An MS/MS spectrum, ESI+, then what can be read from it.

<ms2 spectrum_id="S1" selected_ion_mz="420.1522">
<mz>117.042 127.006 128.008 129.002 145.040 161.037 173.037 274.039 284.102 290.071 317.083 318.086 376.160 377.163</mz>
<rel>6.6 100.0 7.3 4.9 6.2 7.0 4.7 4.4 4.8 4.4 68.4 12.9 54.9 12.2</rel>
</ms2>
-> Neutral losses: CO2 to 376.160. Formula: undetermined. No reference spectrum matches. Retention 1.4 min.

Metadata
Organism or sample type: Clitocybe nebularis
Instrument: impact HD
Setting: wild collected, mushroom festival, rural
Extract: methanol
Material: mushroom fruiting body tissue
Title: Mount Pisgah Mushrooms 2019 Samples
